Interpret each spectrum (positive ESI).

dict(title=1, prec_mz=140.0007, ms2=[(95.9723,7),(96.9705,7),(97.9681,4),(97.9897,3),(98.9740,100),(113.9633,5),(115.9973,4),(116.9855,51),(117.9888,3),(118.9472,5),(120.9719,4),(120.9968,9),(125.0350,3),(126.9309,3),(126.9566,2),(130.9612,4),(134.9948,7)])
Reads as inorganic or metal-containing ion. Retention time: 873 s.

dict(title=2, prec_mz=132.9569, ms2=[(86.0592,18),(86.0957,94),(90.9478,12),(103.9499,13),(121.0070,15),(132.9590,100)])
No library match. No confident formula. Retention time: 874 s.

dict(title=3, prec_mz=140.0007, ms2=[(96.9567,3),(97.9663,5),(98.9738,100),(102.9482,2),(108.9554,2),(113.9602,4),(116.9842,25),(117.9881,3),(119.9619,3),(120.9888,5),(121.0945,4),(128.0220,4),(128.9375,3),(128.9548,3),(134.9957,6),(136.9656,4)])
Reads as inorganic or metal-containing ion. Retention time: 875 s.

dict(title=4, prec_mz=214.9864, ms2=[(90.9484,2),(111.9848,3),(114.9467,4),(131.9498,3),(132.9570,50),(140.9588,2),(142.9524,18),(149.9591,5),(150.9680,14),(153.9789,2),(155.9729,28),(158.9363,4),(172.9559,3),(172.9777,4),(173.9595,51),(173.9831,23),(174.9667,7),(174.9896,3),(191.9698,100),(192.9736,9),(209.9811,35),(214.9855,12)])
Reads as inorganic or metal-containing ion. Retention time: 876 s.

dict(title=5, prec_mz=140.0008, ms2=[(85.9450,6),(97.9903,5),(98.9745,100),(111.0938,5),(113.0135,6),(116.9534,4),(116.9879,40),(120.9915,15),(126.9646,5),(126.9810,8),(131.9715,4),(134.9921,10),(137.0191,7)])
Reads as inorganic or metal-containing ion. Retention time: 877 s.

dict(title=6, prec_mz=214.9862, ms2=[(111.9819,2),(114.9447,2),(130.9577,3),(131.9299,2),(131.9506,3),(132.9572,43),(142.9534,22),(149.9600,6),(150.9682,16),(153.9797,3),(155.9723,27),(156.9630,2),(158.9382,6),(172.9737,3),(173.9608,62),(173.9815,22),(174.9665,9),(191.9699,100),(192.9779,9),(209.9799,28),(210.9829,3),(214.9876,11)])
Reads as inorganic or metal-containing ion. Retention time: 877 s.

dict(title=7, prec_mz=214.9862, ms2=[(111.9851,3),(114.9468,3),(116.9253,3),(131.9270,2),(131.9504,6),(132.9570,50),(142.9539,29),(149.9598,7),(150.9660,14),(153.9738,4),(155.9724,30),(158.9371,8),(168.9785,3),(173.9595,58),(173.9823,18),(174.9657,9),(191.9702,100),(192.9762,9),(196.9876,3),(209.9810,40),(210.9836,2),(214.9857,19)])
Reads as inorganic or metal-containing ion. Retention time: 879 s.

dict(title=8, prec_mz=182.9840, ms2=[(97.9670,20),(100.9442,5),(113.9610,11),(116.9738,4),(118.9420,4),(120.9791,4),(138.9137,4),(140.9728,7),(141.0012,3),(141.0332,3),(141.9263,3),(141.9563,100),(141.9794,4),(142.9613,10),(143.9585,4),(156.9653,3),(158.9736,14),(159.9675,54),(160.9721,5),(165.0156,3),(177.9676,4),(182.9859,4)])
Reads as inorganic or metal-containing ion. Retention time: 879 s.

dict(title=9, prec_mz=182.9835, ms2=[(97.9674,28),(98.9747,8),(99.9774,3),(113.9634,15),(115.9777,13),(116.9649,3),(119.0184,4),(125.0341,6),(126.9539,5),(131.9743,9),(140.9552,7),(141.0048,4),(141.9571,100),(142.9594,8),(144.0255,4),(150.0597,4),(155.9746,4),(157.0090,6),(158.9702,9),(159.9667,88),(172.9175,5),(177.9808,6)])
Reads as inorganic or metal-containing ion. Retention time: 880 s.

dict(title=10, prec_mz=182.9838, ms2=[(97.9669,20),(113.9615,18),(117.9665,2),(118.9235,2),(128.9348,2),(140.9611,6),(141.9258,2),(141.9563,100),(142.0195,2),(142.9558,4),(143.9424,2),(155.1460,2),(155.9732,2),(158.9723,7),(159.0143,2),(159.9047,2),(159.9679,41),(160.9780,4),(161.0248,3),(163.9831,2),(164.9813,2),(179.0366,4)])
Reads as inorganic or metal-containing ion. Retention time: 881 s.

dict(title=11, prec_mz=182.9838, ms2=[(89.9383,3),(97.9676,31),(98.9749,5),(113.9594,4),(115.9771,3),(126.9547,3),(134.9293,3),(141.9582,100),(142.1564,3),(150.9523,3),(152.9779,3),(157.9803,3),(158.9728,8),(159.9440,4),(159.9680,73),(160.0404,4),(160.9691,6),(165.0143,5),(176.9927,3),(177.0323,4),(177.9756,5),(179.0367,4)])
Reads as inorganic or metal-containing ion. Retention time: 882 s.

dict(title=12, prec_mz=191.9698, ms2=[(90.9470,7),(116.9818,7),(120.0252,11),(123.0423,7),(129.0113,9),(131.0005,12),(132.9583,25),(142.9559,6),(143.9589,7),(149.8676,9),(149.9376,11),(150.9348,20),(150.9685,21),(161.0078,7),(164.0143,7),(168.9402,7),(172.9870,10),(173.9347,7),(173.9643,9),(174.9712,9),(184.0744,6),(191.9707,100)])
Reads as inorganic or metal-containing ion. Retention time: 882 s.

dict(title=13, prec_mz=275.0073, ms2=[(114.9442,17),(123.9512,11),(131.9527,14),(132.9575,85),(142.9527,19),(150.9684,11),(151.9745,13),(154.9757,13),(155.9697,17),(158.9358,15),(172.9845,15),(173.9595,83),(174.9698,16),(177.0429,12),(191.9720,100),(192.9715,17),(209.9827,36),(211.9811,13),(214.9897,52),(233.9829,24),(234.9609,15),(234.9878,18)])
Reads as inorganic or metal-containing ion. Retention time: 883 s.

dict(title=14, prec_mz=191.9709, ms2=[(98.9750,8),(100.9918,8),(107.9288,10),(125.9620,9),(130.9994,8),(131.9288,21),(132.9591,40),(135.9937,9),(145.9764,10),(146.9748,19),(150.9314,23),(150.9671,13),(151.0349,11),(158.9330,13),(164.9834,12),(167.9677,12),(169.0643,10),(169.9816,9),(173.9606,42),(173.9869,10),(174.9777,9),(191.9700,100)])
Reads as inorganic or metal-containing ion. Retention time: 885 s.

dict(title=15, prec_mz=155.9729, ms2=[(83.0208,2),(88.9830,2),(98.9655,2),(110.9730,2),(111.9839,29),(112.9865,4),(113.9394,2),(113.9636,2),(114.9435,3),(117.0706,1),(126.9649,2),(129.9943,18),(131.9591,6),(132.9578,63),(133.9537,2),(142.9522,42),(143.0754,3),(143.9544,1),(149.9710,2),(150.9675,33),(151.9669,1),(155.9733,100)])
Reads as inorganic or metal-containing ion. Retention time: 885 s.

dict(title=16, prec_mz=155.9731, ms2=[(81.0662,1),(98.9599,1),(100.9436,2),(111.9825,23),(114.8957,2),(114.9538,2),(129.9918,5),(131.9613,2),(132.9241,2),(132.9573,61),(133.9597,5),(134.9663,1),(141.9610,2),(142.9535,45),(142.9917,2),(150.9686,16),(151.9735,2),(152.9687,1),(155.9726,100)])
Reads as inorganic or metal-containing ion. Retention time: 887 s.

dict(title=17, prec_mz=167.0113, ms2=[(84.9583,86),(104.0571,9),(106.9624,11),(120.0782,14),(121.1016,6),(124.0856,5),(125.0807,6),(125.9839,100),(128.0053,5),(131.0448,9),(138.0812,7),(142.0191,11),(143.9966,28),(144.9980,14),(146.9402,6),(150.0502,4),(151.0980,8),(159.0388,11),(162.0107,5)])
Likely calcium adduct ion: CaC5H7N2O2+. Retention time: 894 s.

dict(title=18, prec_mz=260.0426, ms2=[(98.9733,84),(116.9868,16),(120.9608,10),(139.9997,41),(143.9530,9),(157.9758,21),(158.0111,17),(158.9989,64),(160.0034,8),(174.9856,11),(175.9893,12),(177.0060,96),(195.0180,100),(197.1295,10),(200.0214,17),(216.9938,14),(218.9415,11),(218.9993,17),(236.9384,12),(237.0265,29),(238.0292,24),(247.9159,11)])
Likely calcium adduct ion: CaC8H14NO6+. Retention time: 896 s.

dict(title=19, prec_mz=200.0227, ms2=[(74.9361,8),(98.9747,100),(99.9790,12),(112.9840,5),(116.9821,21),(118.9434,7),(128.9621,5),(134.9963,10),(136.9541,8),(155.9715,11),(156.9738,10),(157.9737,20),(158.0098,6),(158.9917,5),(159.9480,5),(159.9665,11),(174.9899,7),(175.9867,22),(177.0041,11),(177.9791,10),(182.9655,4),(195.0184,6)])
Reads as inorganic or metal-containing ion. Retention time: 901 s.

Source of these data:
Organism or sample type: Mus musculus
MS platform: Bruker impact HD (Q-TOF)
Time: embryonic day 15.5
Project: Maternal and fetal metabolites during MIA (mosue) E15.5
